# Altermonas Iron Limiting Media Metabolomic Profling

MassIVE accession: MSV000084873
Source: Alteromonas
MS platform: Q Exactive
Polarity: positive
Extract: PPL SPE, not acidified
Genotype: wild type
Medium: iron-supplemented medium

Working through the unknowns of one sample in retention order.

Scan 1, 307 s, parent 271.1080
78.034 (1), 96.045 (9, C5H6NO+), 103.055 (2), 112.076 (2), 120.081 (2), 124.040 (15, C6H6NO2+), 140.071 (2), 207.092 (36, C14H11N2+ (loss of CH2O2 + H2O)), 225.102 (100, C14H13N2O+ (loss of CH2O2)), 225.139 (4), 225.165 (1), 243.101 (1), 271.108 (8, C15H15N2O3+ (precursor))
What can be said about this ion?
[M+H]+ of C15H14N2O3, probably 3-phenyl-2-(pyridine-2-carbonylamino)propanoic acid, O=C(NC(Cc1ccccc1)C(=O)O)c1ccccn1. Confidence 0.79.
Possible structures for C15H14N2O3 [M+H]+ (probability): 3-phenyl-2-(pyridine-2-carbonylamino)propanoic acid, O=C(NC(Cc1ccccc1)C(=O)O)c1ccccn1 0.79; other 0.21

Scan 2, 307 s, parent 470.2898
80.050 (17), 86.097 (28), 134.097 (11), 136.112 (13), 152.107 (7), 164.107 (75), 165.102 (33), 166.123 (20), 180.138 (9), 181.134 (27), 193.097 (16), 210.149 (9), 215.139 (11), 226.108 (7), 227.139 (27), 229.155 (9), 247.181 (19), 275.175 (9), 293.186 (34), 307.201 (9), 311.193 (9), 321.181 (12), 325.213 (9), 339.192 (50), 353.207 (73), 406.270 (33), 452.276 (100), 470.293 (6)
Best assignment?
By mass alone: 136.112 C9H14N+, 134.097 C9H12N+, 86.097 C5H12N+, 80.050 C5H6N+. Commonly read as 86.097 (leucine or isoleucine immonium), though other structures fit.

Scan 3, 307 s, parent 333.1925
147.092 (3), 174.103 (15, C10H12N3+), 176.118 (1), 187.076 (2), 192.113 (46, C10H14N3O+), 201.113 (3), 219.124 (13, C11H15N4O+), 220.108 (45, C11H14N3O2+), 269.176 (8, C16H21N4+ (loss of CH2O2 + H2O)), 287.187 (86, C16H23N4O+ (loss of CH2O2)), 289.202 (6, C16H25N4O+ (loss of CO2)), 333.192 (100, C17H25N4O3+ (precursor))
What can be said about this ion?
Ion C17H25N4O3+, likely [M+H]+ of C17H24N4O3; structure open. Class: Carboxylic acids and derivatives. Confidence 0.88.

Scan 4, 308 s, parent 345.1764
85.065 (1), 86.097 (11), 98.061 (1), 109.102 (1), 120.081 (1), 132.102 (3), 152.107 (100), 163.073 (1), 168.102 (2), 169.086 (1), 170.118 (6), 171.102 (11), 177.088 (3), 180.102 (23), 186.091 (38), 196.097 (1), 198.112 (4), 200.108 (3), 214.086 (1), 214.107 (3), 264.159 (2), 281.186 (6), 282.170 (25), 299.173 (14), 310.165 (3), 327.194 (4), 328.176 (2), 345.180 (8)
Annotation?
Candidate ion formulas, none certain: C14H25N4O6+ (score 0.39, explains 90%). By mass alone: 86.097 C5H12N+.

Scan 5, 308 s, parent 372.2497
84.045 (1), 86.097 (5, C5H12N+), 110.097 (1), 112.112 (3), 126.092 (8, C7H12NO+), 126.128 (1), 128.107 (1), 132.102 (3), 141.139 (1), 152.107 (2), 154.086 (2), 158.118 (8, C8H16NO2+), 169.134 (12, C9H17N2O+), 172.097 (3), 195.149 (3), 197.129 (2), 211.181 (5, C12H23N2O+), 213.160 (5, C11H21N2O2+), 215.139 (3), 239.175 (19, C13H23N2O2+), 241.155 (6, C12H21N2O3+), 267.170 (2), 285.181 (100, C14H25N2O4+ (loss of C4H9NO)), 313.176 (2), 328.223 (3), 372.249 (8, C18H34N3O5+ (precursor))
Which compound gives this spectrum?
Ion formula probably C18H34N3O5+. This scan alone may not settle the call. Confidence 0.81.

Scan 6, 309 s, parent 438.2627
86.097 (40, C5H12N+), 120.081 (6, C8H10N+), 122.097 (7, C8H12N+), 132.102 (7, C6H14NO2+), 134.097 (9, C9H12N+), 136.112 (10, C9H14N+), 162.091 (6, C10H12NO+), 164.107 (38, C10H14NO+), 179.118 (13, C10H15N2O+), 181.134 (20, C10H17N2O+), 182.137 (10), 193.134 (7, C11H17N2O+), 194.081 (7, C10H12NO3+), 227.139 (16, C11H19N2O3+), 228.142 (14), 233.165 (11, C14H21N2O+), 235.181 (30, C14H23N2O+), 247.181 (11, C15H23N2O+), 249.196 (18, C15H25N2O+), 279.137 (6, C19H19O2+), 279.171 (100, C15H23N2O3+), 293.186 (60, C16H25N2O3+), 321.180 (6, C17H25N2O4+), 325.116 (6), 348.264 (7, C20H34N3O2+ (loss of C2H2O4)), 392.255 (52, C21H34N3O4+ (loss of CH2O2)), 394.269 (10, C21H36N3O4+ (loss of CO2)), 438.262 (21, C22H36N3O6+ (precursor))
Identity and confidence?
Ion C22H36N3O6+, likely [M+H]+ of C22H35N3O6; structure open. Confidence 0.80.

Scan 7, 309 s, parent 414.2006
84.081 (8, C5H10N+), 86.097 (56, C5H12N+), 91.055 (11, C7H7+), 120.081 (8, C8H10N+), 124.076 (5, C7H10NO+), 132.102 (3), 136.076 (5, C8H10NO+), 156.138 (72, C9H18NO+), 166.123 (19, C10H16NO+), 170.154 (5, C10H20NO+), 183.113 (4, C9H15N2O2+), 184.133 (48, C10H18NO2+), 193.134 (100, C11H17N2O+), 197.128 (4, C10H17N2O2+), 198.148 (4), 217.155 (3), 221.129 (87, C12H17N2O2+), 227.118 (73, C14H15N2O+), 231.171 (39), 239.175 (4), 249.124 (19, C13H17N2O3+), 255.113 (71, C15H15N2O2+), 283.108 (13, C16H15N2O3+), 285.181 (13), 324.192 (3), 355.264 (5), 368.198 (8, C21H26N3O3+ (loss of CH2O2)), 370.198 (5)
Which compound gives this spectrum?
Ion C22H28N3O5+, likely [M+H]+ of C22H27N3O5; structure open. Confidence 0.84.

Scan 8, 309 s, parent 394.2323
84.080 (3, C5H10N+), 86.096 (7, C5H12N+), 116.071 (3, C5H10NO2+), 120.081 (4, C8H10N+), 140.107 (3, C8H14NO+), 150.091 (4, C9H12NO+), 154.084 (1), 187.123 (9, C12H15N2+), 193.131 (15, C9H18N2NaO+), 203.118 (17, C12H15N2O+), 207.147 (10, C10H20N2NaO+), 219.112 (3), 219.147 (8, C11H20N2NaO+), 231.151 (1), 233.126 (2, C11H18N2NaO2+), 233.162 (3, C12H22N2NaO+), 235.106 (2), 235.143 (7), 235.180 (2, C14H23N2O+), 237.121 (17, C10H18N2NaO3+), 237.156 (2, C11H22N2NaO2+), 251.136 (7, C11H20N2NaO3+), 263.137 (3, C12H20N2NaO3+), 281.147 (13, C12H22N2NaO4+), 295.163 (4, C13H24N2NaO4+ (loss of C5H9NO)), 348.193 (5), 350.205 (40, C16H29N3NaO4+ (loss of C2H4O)), 394.232 (100, C18H33N3NaO5+ (precursor))
What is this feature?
Ion formula probably C18H33N3NaO5+. Confidence 0.72.

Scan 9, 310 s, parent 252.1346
86.097 (21, C5H12N+), 93.045 (2), 98.060 (4, C5H8NO+), 98.985 (2), 111.056 (10, C5H7N2O+), 114.092 (1), 138.066 (23, C6H8N3O+), 138.128 (2), 139.050 (27, C6H7N2O2+), 150.066 (1), 150.091 (1), 155.154 (1), 165.102 (2), 183.149 (5), 188.118 (4), 189.102 (1), 193.097 (2), 206.129 (83, C11H16N3O+ (loss of CH2O2)), 211.144 (100), 252.134 (9, C12H18N3O3+ (precursor))
What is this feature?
Ion formula probably C12H18N3O3+. Confidence 0.63.

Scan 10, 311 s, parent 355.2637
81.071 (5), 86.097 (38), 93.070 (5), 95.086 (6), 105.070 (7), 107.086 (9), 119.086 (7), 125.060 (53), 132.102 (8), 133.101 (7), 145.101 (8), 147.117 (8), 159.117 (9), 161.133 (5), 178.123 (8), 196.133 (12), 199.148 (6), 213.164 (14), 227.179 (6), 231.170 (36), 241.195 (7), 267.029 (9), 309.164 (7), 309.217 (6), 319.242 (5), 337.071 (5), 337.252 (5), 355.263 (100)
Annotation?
Mass differences fit H2O to 337.252. By mass alone: 161.133 C12H17+, 159.117 C12H15+, 147.117 C11H15+, 145.101 C11H13+, 133.101 C10H13+, 132.102 C6H14NO2+, 125.060 C7H9O2+, 119.086 C9H11+, 107.086 C8H11+, 105.070 C8H9+, 95.086 C7H11+, 93.070 C7H9+, 86.097 C5H12N+, 81.071 C6H9+. Commonly read as 86.097 (leucine or isoleucine immonium), though other structures fit.

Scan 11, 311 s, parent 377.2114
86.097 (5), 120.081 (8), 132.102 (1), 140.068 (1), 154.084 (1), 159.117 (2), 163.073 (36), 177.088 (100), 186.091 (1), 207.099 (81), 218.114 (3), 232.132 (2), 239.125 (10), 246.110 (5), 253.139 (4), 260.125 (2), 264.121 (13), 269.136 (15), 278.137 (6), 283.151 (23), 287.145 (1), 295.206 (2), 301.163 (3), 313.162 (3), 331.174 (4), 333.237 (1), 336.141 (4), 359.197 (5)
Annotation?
By mass alone: 120.081 C8H10N+, 86.097 C5H12N+.

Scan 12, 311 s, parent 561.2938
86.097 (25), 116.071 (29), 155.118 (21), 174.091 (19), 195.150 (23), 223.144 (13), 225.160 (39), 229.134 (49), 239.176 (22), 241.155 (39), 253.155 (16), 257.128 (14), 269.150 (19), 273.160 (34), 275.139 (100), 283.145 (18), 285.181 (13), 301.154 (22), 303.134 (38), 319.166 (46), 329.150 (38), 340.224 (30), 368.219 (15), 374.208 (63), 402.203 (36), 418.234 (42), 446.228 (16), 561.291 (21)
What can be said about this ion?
By mass alone: 116.071 C5H10NO2+, 86.097 C5H12N+. Commonly read as 86.097 (leucine or isoleucine immonium), though other structures fit.

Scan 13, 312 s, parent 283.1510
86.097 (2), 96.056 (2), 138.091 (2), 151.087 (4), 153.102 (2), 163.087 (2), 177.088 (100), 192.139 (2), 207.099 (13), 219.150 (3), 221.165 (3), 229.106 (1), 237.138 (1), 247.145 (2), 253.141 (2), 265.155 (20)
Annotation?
Not annotated.

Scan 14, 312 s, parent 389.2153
177.088 (100, C7H9N6+), 193.120 (2), 207.099 (49, C8H11N6O+), 253.140 (5), 283.151 (10, C11H19N6O3+), 329.193 (2)
Annotation?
Ion C15H29N6O6+, likely [M+H]+ of C15H28N6O6; structure open. Confidence 0.88.
Possible structures for C15H28N6O6 [M+H]+ (probability): COCN(COC)c1nc(N(COC)COC)nc(N2COC(C)OC2)n1 0.10; COCN(COC)c1nc(N(COC)COC)nc(N(COC)C(C)=O)n1 (in silico) 0.03; other 0.87

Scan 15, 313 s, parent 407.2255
86.097 (8, C5H12N+), 120.081 (4, C8H10N+), 159.117 (1), 163.073 (30, C6H7N6+), 177.089 (100, C7H9N6+), 193.120 (1), 195.113 (2), 197.129 (5, C10H17N2O2+), 207.099 (82, C8H11N6O+), 211.145 (6, C11H19N2O2+), 213.165 (2), 232.168 (1), 239.125 (10, C8H19N2O6+), 248.126 (2), 253.140 (13, C9H21N2O6+), 262.146 (2), 264.101 (1), 269.136 (16, C9H21N2O7+), 283.152 (34, C10H23N2O7+), 287.146 (1), 301.162 (5, C11H21N6O4+), 307.242 (2), 315.178 (3), 325.253 (3), 335.237 (3), 353.247 (8), 371.258 (5), 389.268 (2)
Identity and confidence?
Ion C15H31N6O7+, likely [M+H]+ of C15H30N6O7; structure open. Confidence 0.74.
Possible structures for C15H30N6O7 [M+H]+ (probability): COCOCN(COC)c1nc(N(CO)COC)nc(N(COC)COC)n1 0.49; other 0.51
